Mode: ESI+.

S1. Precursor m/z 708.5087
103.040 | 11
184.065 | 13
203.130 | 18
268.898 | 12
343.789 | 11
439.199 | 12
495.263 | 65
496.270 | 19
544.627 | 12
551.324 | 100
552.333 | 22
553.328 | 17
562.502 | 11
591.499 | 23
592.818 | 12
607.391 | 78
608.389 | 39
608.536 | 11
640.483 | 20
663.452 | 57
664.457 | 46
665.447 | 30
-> Precursor loses C2H7N to 663.452. By mass alone: 103.040 C4H7O3+. No formula scored well. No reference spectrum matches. Elutes at 769 s.

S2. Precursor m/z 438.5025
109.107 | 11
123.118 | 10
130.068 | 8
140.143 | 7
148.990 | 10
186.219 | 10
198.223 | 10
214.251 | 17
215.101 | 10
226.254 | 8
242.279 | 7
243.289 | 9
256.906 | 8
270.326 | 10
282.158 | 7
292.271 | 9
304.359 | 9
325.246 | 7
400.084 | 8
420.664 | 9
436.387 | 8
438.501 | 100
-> Best ion formula, uncertain: C30H64N+. Elutes at 684 s.

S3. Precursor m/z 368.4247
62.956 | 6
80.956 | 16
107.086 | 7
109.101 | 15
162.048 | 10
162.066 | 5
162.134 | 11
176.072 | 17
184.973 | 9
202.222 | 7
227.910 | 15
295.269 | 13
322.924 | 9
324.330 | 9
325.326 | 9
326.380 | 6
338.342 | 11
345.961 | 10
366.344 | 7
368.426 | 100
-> Best ion formula, uncertain: C25H54N+. This scan alone may not settle the call. Elutes at 726 s.

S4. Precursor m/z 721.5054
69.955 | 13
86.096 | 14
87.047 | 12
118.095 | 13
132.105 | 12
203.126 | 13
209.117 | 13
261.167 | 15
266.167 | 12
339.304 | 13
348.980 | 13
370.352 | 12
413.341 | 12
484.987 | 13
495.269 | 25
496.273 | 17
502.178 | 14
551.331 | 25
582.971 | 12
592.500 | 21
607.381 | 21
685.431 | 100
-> Best ion formula, uncertain: C44H70N2O4P+. This ion alone may not settle the call. Elutes at 769 s.

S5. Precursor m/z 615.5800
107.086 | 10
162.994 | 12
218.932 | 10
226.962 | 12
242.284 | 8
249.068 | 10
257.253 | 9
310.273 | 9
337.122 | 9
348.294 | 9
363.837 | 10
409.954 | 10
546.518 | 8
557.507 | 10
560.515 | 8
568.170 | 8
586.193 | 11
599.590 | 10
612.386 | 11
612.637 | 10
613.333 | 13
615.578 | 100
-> Best ion formula, uncertain: C38H76N2NaO2+. This ion alone may not settle the call. Elutes at 783 s.

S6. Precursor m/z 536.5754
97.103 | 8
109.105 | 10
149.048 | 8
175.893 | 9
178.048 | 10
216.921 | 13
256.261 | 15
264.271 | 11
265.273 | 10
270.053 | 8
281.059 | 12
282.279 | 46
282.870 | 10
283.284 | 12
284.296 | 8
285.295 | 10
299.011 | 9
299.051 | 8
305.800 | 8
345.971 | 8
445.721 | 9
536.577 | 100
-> No formula scored well. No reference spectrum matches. Elutes at 693 s.

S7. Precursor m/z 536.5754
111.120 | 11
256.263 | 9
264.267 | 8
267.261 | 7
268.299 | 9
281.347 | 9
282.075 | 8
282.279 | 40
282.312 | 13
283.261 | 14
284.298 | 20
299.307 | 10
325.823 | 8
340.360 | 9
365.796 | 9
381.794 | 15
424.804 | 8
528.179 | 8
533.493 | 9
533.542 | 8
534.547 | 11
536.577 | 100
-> Best ion formula, uncertain: C36H74NO+. This scan alone may not settle the call. Elutes at 737 s.

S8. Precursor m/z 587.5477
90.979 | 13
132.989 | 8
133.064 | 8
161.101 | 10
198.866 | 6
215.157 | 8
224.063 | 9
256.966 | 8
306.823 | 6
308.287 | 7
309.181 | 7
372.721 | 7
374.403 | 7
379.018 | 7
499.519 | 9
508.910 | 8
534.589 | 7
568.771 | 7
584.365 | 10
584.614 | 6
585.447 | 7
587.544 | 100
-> Best ion formula, uncertain: C36H72N2NaO2+. This ion alone may not settle the call. Elutes at 683 s.

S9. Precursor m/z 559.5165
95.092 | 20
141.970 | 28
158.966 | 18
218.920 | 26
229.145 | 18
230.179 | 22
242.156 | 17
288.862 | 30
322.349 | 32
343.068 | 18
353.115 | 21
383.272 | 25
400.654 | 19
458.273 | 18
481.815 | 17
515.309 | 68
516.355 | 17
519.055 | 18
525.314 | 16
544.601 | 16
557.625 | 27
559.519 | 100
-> Best ion formula, uncertain: C34H68N2NaO2+. This ion alone may not settle the call. Much of the strong signal is not assigned to this ion. Elutes at 689 s.

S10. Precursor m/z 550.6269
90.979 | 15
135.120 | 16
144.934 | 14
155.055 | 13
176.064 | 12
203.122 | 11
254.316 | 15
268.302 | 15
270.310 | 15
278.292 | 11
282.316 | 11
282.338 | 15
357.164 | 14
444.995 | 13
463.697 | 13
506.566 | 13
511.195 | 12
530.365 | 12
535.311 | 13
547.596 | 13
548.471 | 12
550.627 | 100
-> Best ion formula, uncertain: C38H80N+. This scan alone may not settle the call. Much of the strong signal is not assigned to this ion. Elutes at 785 s.

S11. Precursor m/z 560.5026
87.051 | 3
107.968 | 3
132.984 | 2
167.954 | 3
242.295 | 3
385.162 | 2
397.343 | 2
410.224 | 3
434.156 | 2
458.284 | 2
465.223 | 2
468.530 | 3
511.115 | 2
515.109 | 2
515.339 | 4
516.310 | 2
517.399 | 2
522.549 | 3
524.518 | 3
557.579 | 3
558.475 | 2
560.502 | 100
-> Ion formula C34H67NNaO3+; adduct and structure open. This ion alone may not settle the call. Elutes at 753 s.

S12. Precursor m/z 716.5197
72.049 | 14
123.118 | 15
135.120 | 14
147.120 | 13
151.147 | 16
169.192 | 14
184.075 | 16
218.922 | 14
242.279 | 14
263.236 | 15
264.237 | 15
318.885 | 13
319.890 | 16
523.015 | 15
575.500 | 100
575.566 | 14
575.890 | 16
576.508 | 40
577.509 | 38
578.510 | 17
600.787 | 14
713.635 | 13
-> Best ion formula, uncertain: C39H75NO8P+. Likely class: Glycerophospholipids. Estimated probability 0.75. Elutes at 790 s.
Assigned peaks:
  123.118: C9H15+
  151.147: C11H19+
  263.236: C18H31O+
  575.500: C37H67O4+
  576.508: C33H71NO4P+

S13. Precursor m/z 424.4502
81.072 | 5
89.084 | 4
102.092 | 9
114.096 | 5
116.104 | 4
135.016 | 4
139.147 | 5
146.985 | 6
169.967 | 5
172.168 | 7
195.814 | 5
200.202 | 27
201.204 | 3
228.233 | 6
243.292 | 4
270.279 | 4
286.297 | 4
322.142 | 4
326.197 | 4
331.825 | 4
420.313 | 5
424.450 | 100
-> Likely formula C28H57NO ([M+H]+, ion C28H58NO+). Elutes at 749 s.

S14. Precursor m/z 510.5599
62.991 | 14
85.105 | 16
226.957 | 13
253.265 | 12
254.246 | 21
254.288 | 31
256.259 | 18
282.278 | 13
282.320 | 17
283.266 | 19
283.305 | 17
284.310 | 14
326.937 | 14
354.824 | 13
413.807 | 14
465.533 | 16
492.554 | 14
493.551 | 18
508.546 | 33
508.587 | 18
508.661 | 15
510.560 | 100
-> Best ion formula, uncertain: C34H72NO+. Much of the strong signal is not assigned to this ion. Elutes at 745 s.

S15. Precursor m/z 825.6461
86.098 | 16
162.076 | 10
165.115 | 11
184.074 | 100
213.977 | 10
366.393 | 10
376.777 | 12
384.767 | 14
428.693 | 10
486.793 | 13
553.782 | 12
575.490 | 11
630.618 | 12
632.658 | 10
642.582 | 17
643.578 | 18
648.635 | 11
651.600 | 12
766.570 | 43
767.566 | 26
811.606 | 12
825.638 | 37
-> Best ion formula, uncertain: C47H90N2O7P+. Elutes at 794 s.
Assigned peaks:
  162.076: C6H12NO4+
  630.618: C42H80NO2+
  642.582: C42H76NO3+
  766.570: C44H81NO7P+ (loss of C3H9N)
  767.566: C43H80N2O7P+ (loss of C4H10)

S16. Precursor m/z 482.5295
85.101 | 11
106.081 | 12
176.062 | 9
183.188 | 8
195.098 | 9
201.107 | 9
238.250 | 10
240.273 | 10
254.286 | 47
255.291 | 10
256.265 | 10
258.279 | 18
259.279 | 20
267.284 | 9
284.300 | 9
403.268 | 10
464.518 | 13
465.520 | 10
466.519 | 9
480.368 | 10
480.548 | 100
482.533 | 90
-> Precursor loses H2O to 464.518. By mass alone: 85.101 C6H13+. No formula scored well. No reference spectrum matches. Elutes at 735 s.

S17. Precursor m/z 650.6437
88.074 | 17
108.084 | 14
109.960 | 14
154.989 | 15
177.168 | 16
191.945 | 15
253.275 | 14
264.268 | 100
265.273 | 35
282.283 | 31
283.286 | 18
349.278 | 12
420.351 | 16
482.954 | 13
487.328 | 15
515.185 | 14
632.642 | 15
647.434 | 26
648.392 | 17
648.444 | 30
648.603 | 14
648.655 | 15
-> Likely formula C42H83NO3 ([M+H]+, ion C42H84NO3+). Much of the strong signal is not assigned to this ion. Elutes at 760 s.

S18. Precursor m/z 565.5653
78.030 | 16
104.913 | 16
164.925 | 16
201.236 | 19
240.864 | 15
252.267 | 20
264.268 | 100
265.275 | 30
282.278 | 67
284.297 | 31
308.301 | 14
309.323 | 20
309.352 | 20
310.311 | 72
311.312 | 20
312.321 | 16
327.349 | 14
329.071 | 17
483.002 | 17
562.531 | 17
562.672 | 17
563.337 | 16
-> Best ion formula, uncertain: C36H73N2O2+. This scan alone may not settle the call. Elutes at 693 s.

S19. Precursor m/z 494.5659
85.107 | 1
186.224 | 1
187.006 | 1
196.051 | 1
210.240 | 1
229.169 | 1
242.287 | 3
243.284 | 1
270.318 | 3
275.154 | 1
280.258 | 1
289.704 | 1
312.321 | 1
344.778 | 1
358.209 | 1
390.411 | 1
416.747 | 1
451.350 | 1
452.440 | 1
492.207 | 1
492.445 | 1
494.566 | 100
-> Best ion formula, uncertain: C34H72N+. Elutes at 707 s.

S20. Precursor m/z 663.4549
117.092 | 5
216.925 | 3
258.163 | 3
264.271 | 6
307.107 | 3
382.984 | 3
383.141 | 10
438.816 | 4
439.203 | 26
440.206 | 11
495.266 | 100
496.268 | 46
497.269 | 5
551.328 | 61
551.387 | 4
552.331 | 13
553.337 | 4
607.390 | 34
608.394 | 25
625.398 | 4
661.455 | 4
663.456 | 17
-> Likely Tris(2,4-di-tert-butylphenyl)phosphate, CC(C)(C)c1ccc(OP(=O)(Oc2ccc(C(C)(C)C)cc2C(C)(C)C)Oc2ccc(C(C)(C)C)cc2C(C)(C)C)c(C(C)(C)C)c1 (C42H63O4P, [M+H]+). Estimated probability 0.82. Elutes at 771 s.
Possible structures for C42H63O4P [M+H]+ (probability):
  Tris(2,4-di-tert-butylphenyl)phosphate, CC(C)(C)c1ccc(OP(=O)(Oc2ccc(C(C)(C)C)cc2C(C)(C)C)Oc2ccc(C(C)(C)C)cc2C(C)(C)C)c(C(C)(C)C)c1 0.82
  other 0.18
Assigned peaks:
  383.141: C22H24O4P+
  439.203: C26H32O4P+
  495.266: C30H40O4P+
  551.328: C34H48O4P+
  607.390: C38H56O4P+ (loss of C4H8)
  663.456: C42H64O4P+ precursor

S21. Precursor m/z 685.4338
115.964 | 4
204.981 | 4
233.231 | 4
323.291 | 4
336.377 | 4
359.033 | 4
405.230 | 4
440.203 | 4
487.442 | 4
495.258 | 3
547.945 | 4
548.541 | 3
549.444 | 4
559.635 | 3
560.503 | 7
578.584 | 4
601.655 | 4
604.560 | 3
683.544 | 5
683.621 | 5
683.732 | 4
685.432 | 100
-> Ion formula C42H63NaO4P+; adduct and structure open. This ion alone may not settle the call. Elutes at 767 s.

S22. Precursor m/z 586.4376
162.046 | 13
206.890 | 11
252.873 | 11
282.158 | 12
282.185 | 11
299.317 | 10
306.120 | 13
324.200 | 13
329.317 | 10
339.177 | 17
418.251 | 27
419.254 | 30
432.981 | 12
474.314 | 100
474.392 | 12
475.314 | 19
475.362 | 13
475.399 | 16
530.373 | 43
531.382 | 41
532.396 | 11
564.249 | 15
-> Likely formula C36H60NO3P ([M+H]+, ion C36H61NO3P+). Likely class: Benzene and substituted derivatives. This scan alone may not settle the call. Estimated probability 0.77. Elutes at 703 s.
Possible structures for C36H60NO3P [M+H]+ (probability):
  CCCCN(CCCC)P(=O)(Oc1ccc(C(C)(C)C)cc1C(C)(C)C)Oc1ccc(C(C)(C)C)cc1C(C)(C)C (in silico) 0.09
  CC(C)(C)c1cc(C(C)(C)C)c(OP(N)(=O)Oc2c(C(C)(C)C)cc(C(C)(C)C)cc2C(C)(C)C)c(C(C)(C)C)c1 (in silico) 0.03
  other 0.88
Assigned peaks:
  418.251: C24H37NO3P+
  474.314: C28H45NO3P+
  530.373: C32H53NO3P+ (loss of C4H8)
  532.396: C32H55NO3P+ (loss of C4H6)

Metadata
Species named by the depositors: Homo sapiens
Instrument: maXis
Preparation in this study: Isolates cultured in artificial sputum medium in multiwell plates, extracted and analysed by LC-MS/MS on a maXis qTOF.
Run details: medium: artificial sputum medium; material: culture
Title: CF Strains ASM Media
Tags: Cystic Fibrosis, isolates, pathogen
